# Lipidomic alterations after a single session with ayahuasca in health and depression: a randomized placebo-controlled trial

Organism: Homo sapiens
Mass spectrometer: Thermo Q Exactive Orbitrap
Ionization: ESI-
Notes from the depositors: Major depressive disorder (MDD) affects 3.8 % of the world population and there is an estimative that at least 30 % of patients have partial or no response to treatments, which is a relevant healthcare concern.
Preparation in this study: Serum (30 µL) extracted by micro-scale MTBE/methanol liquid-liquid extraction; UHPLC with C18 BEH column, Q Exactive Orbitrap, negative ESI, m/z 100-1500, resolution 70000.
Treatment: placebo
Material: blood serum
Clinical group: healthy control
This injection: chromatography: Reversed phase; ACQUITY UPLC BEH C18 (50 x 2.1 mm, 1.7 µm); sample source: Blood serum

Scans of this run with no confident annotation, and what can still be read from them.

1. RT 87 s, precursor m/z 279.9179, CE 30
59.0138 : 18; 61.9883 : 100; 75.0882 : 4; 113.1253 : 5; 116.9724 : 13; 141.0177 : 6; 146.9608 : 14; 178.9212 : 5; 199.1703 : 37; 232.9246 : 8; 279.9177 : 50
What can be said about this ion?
Tentative composition C2F6NO4S2-. Confidence 0.66.

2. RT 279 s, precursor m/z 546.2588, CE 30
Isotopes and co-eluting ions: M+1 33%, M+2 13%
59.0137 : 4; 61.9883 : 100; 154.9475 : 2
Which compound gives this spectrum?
Tentative formulas, best first: C22H44NO12S- (score 0.21, explains 80%). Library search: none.

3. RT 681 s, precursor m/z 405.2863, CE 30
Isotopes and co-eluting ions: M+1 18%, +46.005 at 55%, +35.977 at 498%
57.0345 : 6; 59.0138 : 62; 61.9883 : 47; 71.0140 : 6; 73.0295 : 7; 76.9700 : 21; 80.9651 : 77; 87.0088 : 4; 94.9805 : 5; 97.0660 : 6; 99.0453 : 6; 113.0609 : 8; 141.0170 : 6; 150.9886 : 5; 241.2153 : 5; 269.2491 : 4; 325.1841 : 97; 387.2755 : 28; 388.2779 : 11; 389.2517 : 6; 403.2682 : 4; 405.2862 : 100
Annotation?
Precursor loses H2O to 387.2755. Small ions: 113.0609 C6H9O2-, 99.0453 C5H7O2-, 97.0660 C6H9O-, 73.0295 C3H5O2-, 71.0140 C3H3O2-, 59.0138 C2H3O2-, 57.0345 C3H5O-. No confident formula. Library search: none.

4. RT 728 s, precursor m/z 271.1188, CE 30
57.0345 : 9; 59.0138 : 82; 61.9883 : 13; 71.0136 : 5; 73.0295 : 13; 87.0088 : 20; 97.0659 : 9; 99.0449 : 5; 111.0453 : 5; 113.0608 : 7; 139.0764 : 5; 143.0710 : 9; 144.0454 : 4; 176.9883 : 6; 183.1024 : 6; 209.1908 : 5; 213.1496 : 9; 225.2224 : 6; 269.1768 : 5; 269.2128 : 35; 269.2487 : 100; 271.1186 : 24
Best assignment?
Tentative composition C13H19O6-. The spectrum may be mixed.

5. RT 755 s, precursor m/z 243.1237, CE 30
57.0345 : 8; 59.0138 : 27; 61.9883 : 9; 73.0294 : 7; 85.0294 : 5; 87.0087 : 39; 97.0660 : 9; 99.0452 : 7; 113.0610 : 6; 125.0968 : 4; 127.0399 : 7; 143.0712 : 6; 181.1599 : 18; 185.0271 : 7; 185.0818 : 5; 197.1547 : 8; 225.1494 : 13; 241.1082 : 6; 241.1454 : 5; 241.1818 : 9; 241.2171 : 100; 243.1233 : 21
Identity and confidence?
Tentative composition C12H19O5-. The spectrum may be mixed.
